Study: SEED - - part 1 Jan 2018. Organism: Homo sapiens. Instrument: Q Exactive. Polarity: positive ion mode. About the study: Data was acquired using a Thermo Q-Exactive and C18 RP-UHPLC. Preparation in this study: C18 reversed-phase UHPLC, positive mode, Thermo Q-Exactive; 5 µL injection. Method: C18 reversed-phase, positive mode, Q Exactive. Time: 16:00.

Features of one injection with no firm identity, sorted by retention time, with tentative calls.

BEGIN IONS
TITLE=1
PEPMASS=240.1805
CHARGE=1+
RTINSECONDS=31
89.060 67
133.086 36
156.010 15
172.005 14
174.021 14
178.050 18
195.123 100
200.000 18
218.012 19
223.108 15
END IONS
Ion formula C10H26NO5+; adduct and structure open. A better scan would help confirm this.

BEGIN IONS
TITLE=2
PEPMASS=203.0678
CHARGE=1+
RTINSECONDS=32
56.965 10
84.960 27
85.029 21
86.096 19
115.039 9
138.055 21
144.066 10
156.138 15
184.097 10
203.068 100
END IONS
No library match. No formula scored well. By mass alone: 144.066 C6H10NO3+, 138.055 C7H8NO2+, 115.039 C5H7O3+, 86.096 C5H12N+, 85.029 C4H5O2+.

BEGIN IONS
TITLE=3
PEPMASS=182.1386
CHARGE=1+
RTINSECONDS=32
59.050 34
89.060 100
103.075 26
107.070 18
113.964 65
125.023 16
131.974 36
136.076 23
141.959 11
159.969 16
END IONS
Likely formula C7H16O4 ([M+NH4]+, ion C7H20NO4+). Some main peaks are unassigned, so the spectrum may be mixed.

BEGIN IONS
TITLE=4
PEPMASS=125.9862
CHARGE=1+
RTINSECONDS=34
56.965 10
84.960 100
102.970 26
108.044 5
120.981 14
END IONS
Reads as calcium adduct ion (CaC3H4NO2+).

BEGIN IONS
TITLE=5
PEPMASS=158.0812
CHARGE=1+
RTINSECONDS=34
55.935 27
70.065 14 C4H8N+
71.049 58 C4H7O+
112.076 100 C6H10NO+
125.003 30
128.951 34
135.945 16
146.961 28
153.956 14
158.081 38 C7H12NO3+ (precursor)
END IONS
Likely formula C7H11NO3 ([M+H]+, ion C7H12NO3+).

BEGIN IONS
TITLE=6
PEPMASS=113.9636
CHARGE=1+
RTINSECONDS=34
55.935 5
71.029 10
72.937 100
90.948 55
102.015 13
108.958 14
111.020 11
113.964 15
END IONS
Reads as iron adduct ion (FeC2H4NO+).

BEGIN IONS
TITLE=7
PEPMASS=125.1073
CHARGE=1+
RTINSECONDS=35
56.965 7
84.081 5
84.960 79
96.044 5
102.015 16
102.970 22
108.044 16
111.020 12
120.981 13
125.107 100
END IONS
Ion formula C7H13N2+; adduct and structure open. A better scan would help confirm this. Some main peaks are unassigned, so the spectrum may be mixed.

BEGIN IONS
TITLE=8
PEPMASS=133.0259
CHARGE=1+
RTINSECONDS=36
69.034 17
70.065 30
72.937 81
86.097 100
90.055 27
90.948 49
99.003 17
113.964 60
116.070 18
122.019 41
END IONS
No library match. No formula scored well. By mass alone: 69.034 C4H5O+.

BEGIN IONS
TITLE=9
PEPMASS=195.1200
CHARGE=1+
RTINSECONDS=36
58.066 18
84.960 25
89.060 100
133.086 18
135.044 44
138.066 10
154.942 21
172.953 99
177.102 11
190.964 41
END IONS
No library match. No formula scored well.

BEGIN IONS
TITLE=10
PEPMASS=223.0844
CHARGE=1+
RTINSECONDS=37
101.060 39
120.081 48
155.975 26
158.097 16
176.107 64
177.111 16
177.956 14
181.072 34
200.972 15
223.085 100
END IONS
Ion formula C9H16KN2O2+; adduct and structure open. This ion alone may not settle the call.

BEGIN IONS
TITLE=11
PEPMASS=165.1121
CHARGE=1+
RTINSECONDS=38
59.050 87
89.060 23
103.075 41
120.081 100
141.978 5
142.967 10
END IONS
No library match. No formula scored well. By mass alone: 120.081 C8H10N+, 103.075 C5H11O2+, 89.060 C4H9O2+, 59.050 C3H7O+.

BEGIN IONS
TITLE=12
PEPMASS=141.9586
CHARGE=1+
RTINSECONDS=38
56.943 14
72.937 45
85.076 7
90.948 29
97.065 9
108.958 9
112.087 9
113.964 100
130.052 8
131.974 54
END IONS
Reads as inorganic or metal-containing ion.

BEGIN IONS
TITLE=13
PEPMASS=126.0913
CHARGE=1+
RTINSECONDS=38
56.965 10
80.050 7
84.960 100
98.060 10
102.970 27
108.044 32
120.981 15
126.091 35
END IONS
Best ion formula, uncertain: C7H12NO+. Possibly formed in the source. Some main peaks are unassigned, so the spectrum may be mixed.

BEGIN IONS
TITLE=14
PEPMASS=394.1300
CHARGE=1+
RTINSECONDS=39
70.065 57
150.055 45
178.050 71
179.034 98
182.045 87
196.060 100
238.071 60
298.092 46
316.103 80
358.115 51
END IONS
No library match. Ranked ion formulas (unconfirmed): C19H24NO6S+ (score 0.08, explains 83%). By mass alone: 70.065 C4H8N+.

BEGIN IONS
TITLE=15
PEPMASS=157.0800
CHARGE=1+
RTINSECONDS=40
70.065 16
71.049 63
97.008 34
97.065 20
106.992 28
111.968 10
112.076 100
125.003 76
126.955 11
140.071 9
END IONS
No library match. No formula scored well. By mass alone: 70.065 C4H8N+.

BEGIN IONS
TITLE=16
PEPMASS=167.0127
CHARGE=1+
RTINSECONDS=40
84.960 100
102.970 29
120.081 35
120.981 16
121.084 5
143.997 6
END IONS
Reads as calcium adduct ion (CaC5H7N2O2+).

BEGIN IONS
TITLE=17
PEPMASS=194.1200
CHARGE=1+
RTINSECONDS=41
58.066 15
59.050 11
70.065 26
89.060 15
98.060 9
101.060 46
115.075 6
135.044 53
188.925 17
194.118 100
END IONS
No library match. No formula scored well. By mass alone: 89.060 C4H9O2+, 59.050 C3H7O+, 58.066 C3H8N+.

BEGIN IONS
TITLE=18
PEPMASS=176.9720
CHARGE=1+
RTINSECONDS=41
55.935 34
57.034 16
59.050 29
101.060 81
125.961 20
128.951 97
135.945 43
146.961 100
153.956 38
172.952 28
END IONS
Reads as inorganic or metal-containing ion.

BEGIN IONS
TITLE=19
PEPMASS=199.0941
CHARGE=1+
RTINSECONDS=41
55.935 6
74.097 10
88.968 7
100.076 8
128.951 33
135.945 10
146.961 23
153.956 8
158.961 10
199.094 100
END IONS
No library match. No formula scored well.

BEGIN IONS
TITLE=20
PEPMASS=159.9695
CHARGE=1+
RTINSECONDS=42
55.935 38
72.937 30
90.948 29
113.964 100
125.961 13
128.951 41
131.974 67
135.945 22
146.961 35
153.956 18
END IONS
Reads as inorganic or metal-containing ion.

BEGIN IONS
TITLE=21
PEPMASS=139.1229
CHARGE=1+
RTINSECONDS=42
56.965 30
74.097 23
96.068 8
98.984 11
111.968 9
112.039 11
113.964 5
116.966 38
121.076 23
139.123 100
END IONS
Ion formula C8H15N2+; adduct and structure open. A better scan would help confirm this.

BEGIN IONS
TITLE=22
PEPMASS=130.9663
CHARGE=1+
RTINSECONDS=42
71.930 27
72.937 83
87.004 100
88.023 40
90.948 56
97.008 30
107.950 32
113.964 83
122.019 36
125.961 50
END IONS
Reads as iron adduct ion (FeC2H5NO2+).

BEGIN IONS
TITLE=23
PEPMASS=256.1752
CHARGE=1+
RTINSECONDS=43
89.060 100 C4H9O2+
133.086 64 C6H13O3+
151.097 6 C6H15O4+
177.112 8 C8H17O4+
239.149 54 C10H23O6+
END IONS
Likely pentaethylene glycol, OCCOCCOCCOCCOCCO or a close isomer (C10H22O6, [M+NH4]+). Likely class: Organooxygen compounds.
Candidates for C10H22O6 [M+NH4]+, with the chance of each: 46% pentaethylene glycol, OCCOCCOCCOCCOCCO; 54% not listed

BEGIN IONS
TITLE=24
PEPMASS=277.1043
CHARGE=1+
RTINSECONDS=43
60.081 3
69.070 2 C5H9+
81.070 3 C6H9+
85.028 29 C4H5O2+
86.032 3
115.075 2 C6H11O2+
145.049 3 C6H9O4+
231.112 3
259.113 3
277.104 100 C10H22KO6+ (precursor)
END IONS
Likely pentaethylene glycol, OCCOCCOCCOCCOCCO (C10H22O6, [M+K]+). This ion alone may not settle the call.

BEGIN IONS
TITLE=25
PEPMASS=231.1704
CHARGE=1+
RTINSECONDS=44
72.081 56 C4H10N+
84.081 8 C5H10N+
85.028 17 C4H5O2+
86.096 100 C5H12N+
116.071 8 C5H10NO2+
125.107 10 C7H13N2+
126.092 27 C7H12NO+
185.128 31 C9H17N2O2+
185.165 5 C10H21N2O+
231.170 5 C11H23N2O3+ (precursor)
END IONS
Tentatively ValylIsoleucine, CCC(C)C(NC(=O)C(N)C(C)C)C(=O)O or a related isomer (C11H22N2O3, [M+H]+). Likely class: Carboxylic acids and derivatives.

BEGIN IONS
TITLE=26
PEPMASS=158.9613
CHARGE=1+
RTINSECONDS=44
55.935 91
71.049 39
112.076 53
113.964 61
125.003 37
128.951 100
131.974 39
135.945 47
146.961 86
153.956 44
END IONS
Reads as inorganic or metal-containing ion.

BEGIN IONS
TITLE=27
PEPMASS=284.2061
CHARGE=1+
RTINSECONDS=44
89.060 86 C4H9O2+
133.086 74 C6H13O3+
151.096 7 C6H15O4+
177.112 10
239.149 100 C10H23O6+
240.152 6
END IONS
Tentatively 3,6,9,12,15-Pentaoxaheptadecan-1-ol, CCOCCOCCOCCOCCOCCO (C12H26O6, [M+NH4]+). Likely class: Organooxygen compounds.
Candidates for C12H26O6 [M+NH4]+, with the chance of each: 55% 3,6,9,12,15-Pentaoxaheptadecan-1-ol, CCOCCOCCOCCOCCOCCO; 45% not listed

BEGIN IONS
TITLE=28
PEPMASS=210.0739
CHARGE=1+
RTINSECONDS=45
59.050 19 C3H7O+
89.060 100 C4H9O2+
133.086 13 C6H13O3+
149.060 10
151.096 22
187.027 13
193.097 29
205.038 16
205.927 10
210.074 18 C8H13NNaO4+ (precursor)
END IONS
Likely formula C8H13NO4 ([M+Na]+, ion C8H13NNaO4+). Likely class: Carboxylic acids and derivatives. This ion alone may not settle the call.

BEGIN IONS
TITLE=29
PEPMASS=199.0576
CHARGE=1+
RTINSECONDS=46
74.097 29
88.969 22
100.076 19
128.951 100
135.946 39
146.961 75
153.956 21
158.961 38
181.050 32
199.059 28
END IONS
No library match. No formula scored well.

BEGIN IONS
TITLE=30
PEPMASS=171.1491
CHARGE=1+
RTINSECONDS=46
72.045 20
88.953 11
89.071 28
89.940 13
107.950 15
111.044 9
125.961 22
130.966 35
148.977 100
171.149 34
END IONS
Best ion formula, uncertain: C9H19N2O+. Some main peaks are unassigned, so the spectrum may be mixed.
